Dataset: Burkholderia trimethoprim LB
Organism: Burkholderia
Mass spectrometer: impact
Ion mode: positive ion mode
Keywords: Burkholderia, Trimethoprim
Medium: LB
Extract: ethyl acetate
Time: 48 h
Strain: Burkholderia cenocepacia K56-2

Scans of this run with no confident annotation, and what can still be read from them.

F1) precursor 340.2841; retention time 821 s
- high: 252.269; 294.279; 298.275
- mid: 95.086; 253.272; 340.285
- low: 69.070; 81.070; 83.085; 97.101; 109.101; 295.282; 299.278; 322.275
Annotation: [M+H]+ of C20H37NO3; a weak lead is 2-acetamidooctadec-9-enoic acid, CCCCCCCCC=CCCCCCCC(NC(C)=O)C(=O)O or something close to it. Class: Carboxylic acids and derivatives. (p = 0.60).
Chance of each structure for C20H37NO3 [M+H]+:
  2-acetamidooctadec-9-enoic acid, CCCCCCCCC=CCCCCCCC(NC(C)=O)C(=O)O 0.60
  none of these 0.40
Fragment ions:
  m/z 81.070 C6H9+
  m/z 83.085 C6H11+
  m/z 95.086 C7H11+
  m/z 97.101 C7H13+
  m/z 109.101 C8H13+
  m/z 252.269 C17H34N+ loss of C3H4O3
  m/z 294.279 C19H36NO+ loss of CH2O2
  m/z 298.275 C18H36NO2+ loss of C2H2O
  m/z 322.275 C20H36NO2+ loss of H2O
  m/z 340.285 precursor

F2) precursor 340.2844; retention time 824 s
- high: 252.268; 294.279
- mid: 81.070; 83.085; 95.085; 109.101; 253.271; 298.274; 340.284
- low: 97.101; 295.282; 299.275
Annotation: [M+H]+ of C20H37NO3; a weak lead is 2-acetamidooctadec-9-enoic acid, CCCCCCCCC=CCCCCCCC(NC(C)=O)C(=O)O or something close to it. (p = 0.60).
Chance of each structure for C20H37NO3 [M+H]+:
  2-acetamidooctadec-9-enoic acid, CCCCCCCCC=CCCCCCCC(NC(C)=O)C(=O)O 0.60
  none of these 0.40
Fragment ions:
  m/z 81.070 C6H9+
  m/z 83.085 C6H11+
  m/z 95.085 C7H11+
  m/z 97.101 C7H13+
  m/z 109.101 C8H13+
  m/z 252.268 C17H34N+ loss of C3H4O3
  m/z 294.279 C19H36NO+ loss of CH2O2
  m/z 298.274 C18H36NO2+ loss of C2H2O
  m/z 340.284 precursor

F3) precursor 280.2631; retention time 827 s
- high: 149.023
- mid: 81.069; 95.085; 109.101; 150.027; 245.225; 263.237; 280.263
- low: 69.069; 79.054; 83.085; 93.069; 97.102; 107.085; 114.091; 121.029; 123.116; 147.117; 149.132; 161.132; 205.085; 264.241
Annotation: Best ion formula, uncertain: C18H34NO+. Much of the strong signal is not assigned to this ion.

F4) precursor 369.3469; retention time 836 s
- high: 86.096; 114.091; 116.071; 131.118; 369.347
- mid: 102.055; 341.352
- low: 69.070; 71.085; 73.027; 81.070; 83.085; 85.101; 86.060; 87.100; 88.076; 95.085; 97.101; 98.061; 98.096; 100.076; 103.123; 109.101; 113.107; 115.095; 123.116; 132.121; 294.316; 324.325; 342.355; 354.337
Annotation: Likely formula C22H44N2O2 ([M+H]+, ion C22H45N2O2+). (p = 0.89).
Chance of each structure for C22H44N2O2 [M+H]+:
  N-[(2S)-1-amino-4-methyl-1-oxopentan-2-yl]hexadecanamide, CCCCCCCCCCCCCCCC(=O)NC(CC(C)C)C(N)=O 0.08
  CCCCCCCCCCCCCCCC(=O)NCCCCCNC=O (in silico) 0.07
  none of these 0.85
Fragment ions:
  m/z 69.070 C5H9+
  m/z 86.060 C4H8NO+
  m/z 86.096 C5H12N+
  m/z 95.085 C7H11+
  m/z 102.055 C4H8NO2+
  m/z 114.091 C6H12NO+
  m/z 116.071 C5H10NO2+
  m/z 131.118 C6H15N2O+
  m/z 294.316 C20H40N+ loss of C2H5NO2
  m/z 341.352 C21H45N2O+ loss of CO
  m/z 369.347 precursor

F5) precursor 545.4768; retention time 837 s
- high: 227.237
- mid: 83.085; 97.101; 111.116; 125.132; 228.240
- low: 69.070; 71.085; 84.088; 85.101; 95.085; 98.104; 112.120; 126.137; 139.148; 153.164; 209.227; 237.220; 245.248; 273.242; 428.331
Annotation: Best ion formula, uncertain: C32H65O6+. Another ion of the same compound would help confirm this. (p = 0.65).
Fragment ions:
  m/z 69.070 C5H9+
  m/z 83.085 C6H11+
  m/z 97.101 C7H13+
  m/z 111.116 C8H15+
  m/z 125.132 C9H17+
  m/z 139.148 C10H19+
  m/z 227.237 C15H31O+

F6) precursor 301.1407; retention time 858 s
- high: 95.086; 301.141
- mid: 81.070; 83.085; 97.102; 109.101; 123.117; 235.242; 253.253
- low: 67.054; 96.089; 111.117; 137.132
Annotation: Best ion formula, uncertain: C16H22NaO4+. (p = 0.55).
Fragment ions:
  m/z 67.054 C5H7+
  m/z 81.070 C6H9+
  m/z 83.085 C6H11+
  m/z 95.086 C7H11+
  m/z 97.102 C7H13+
  m/z 109.101 C8H13+
  m/z 111.117 C8H15+
  m/z 123.117 C9H15+
  m/z 137.132 C10H17+
  m/z 301.141 precursor

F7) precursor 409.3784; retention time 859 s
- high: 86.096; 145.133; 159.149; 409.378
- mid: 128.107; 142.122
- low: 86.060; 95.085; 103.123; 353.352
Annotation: Best ion formula, uncertain: C25H49N2O2+. (p = 0.84).
Fragment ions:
  m/z 86.060 C4H8NO+
  m/z 86.096 C5H12N+
  m/z 95.085 C7H11+
  m/z 103.123 C5H15N2+
  m/z 128.107 C7H14NO+
  m/z 142.122 C8H16NO+
  m/z 145.133 C7H17N2O+
  m/z 159.149 C8H19N2O+
  m/z 353.352 C22H45N2O+ loss of C3H4O
  m/z 409.378 precursor

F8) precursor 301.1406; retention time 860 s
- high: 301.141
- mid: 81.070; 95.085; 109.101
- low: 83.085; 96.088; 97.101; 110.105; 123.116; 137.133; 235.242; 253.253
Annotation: Best ion formula, uncertain: C16H22NaO4+. (p = 0.55).
Fragment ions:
  m/z 81.070 C6H9+
  m/z 83.085 C6H11+
  m/z 95.085 C7H11+
  m/z 97.101 C7H13+
  m/z 109.101 C8H13+
  m/z 123.116 C9H15+
  m/z 137.133 C10H17+
  m/z 301.141 precursor

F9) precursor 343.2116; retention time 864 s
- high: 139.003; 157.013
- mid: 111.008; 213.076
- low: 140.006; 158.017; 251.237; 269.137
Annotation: [M+H]+ of C18H30O6; a weak lead is tributyl (Z)-prop-1-ene-1,2,3-tricarboxylate, CCCCOC(=O)C=C(CC(=O)OCCCC)C(=O)OCCCC or something close to it. (p = 0.52).
Fragment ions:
  m/z 111.008 C5H3O3+
  m/z 157.013 C6H5O5+
  m/z 213.076 C10H13O5+
  m/z 269.137 C14H21O5+ loss of C4H10O

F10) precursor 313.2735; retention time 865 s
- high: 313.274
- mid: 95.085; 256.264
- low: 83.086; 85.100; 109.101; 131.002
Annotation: A weak lead: MG 16:0, C19H38O4, [M+H-H2O]+. This scan alone may not settle the call. (p = 0.68).
Fragment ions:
  m/z 83.086 C6H11+
  m/z 85.100 C6H13+
  m/z 95.085 C7H11+
  m/z 109.101 C8H13+
  m/z 313.274 precursor

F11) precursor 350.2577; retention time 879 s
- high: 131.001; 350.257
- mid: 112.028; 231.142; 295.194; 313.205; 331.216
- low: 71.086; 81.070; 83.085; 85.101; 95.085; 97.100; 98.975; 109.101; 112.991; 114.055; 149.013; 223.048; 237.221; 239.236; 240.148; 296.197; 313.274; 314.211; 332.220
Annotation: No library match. No confident formula. By mass alone: 114.055 C5H8NO2+, 97.100 C7H13+, 95.085 C7H11+, 85.101 C6H13+, 83.085 C6H11+, 81.070 C6H9+, 71.086 C5H11+.

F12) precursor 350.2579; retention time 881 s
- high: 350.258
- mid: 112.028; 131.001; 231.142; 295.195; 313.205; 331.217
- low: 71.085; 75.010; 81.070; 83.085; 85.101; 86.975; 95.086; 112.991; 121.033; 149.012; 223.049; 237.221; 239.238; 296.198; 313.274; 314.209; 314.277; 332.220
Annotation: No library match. No confident formula. By mass alone: 95.086 C7H11+, 85.101 C6H13+, 83.085 C6H11+, 81.070 C6H9+, 71.085 C5H11+.

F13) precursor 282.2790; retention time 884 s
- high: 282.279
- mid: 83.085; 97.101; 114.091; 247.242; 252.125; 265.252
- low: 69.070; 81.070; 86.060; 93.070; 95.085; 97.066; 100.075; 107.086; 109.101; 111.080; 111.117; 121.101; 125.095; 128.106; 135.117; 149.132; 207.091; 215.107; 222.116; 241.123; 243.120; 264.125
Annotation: Likely formula C18H35NO ([M+H]+, ion C18H36NO+). (p = 0.82).
Fragment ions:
  m/z 69.070 C5H9+
  m/z 81.070 C6H9+
  m/z 83.085 C6H11+
  m/z 86.060 C4H8NO+
  m/z 93.070 C7H9+
  m/z 95.085 C7H11+
  m/z 97.066 C6H9O+
  m/z 97.101 C7H13+
  m/z 100.075 C5H10NO+
  m/z 107.086 C8H11+
  m/z 109.101 C8H13+
  m/z 111.080 C7H11O+
  m/z 111.117 C8H15+
  m/z 114.091 C6H12NO+
  m/z 121.101 C9H13+
  m/z 128.106 C7H14NO+
  m/z 135.117 C10H15+
  m/z 149.132 C11H17+
  m/z 247.242 C18H31+ loss of H2O + NH3
  m/z 265.252 C18H33O+ loss of NH3
  m/z 282.279 precursor

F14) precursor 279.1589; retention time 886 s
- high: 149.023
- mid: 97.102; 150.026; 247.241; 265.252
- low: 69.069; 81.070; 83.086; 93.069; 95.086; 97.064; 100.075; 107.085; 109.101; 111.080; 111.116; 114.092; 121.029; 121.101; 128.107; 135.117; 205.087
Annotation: Likely formula C16H22O4 ([M+H]+, ion C16H23O4+). (p = 1.00).
Chance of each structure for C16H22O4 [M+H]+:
  Diisobutyl phthalate, CC(C)COC(=O)c1ccccc1C(=O)OCC(C)C 0.26
  Dibutyl phthalate, CCCCOC(=O)c1ccccc1C(=O)OCCCC 0.11
  Dibutyl terephthalate, CCCCOC(=O)c1ccc(C(=O)OCCCC)cc1 0.03
  none of these 0.60
Fragment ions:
  m/z 69.069 C5H9+
  m/z 83.086 C6H11+
  m/z 95.086 C7H11+
  m/z 97.102 C7H13+
  m/z 107.085 C8H11+
  m/z 111.080 C7H11O+
  m/z 111.116 C8H15+
  m/z 121.029 C7H5O2+
  m/z 149.023 C8H5O3+

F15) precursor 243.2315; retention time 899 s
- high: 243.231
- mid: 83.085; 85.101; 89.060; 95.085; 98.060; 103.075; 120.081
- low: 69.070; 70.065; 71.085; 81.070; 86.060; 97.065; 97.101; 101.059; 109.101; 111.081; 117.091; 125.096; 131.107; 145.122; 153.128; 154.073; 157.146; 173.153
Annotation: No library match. No confident formula. By mass alone: 131.107 C7H15O2+, 97.101 C7H13+, 89.060 C4H9O2+, 85.101 C6H13+, 83.085 C6H11+, 71.085 C5H11+, 69.070 C5H9+. Often a marker: 89.060 (polyethylene glycol unit); isomers are possible.

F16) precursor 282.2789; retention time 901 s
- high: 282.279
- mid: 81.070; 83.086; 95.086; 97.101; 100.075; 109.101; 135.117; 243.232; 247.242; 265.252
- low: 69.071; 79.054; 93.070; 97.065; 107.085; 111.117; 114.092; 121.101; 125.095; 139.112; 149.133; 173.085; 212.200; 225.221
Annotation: The ion is C18H36NO+. (p = 0.99).
Fragment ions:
  m/z 69.071 C5H9+
  m/z 79.054 C6H7+
  m/z 81.070 C6H9+
  m/z 83.086 C6H11+
  m/z 93.070 C7H9+
  m/z 95.086 C7H11+
  m/z 97.065 C6H9O+
  m/z 97.101 C7H13+
  m/z 100.075 C5H10NO+
  m/z 107.085 C8H11+
  m/z 109.101 C8H13+
  m/z 111.117 C8H15+
  m/z 114.092 C6H12NO+
  m/z 121.101 C9H13+
  m/z 125.095 C8H13O+
  m/z 135.117 C10H15+
  m/z 139.112 C9H15O+
  m/z 149.133 C11H17+
  m/z 212.200 C13H26NO+ loss of C5H10
  m/z 225.221 C15H29O+ loss of C3H7N
  m/z 247.242 C18H31+ loss of H2O + NH3
  m/z 265.252 C18H33O+ loss of NH3
  m/z 282.279 precursor
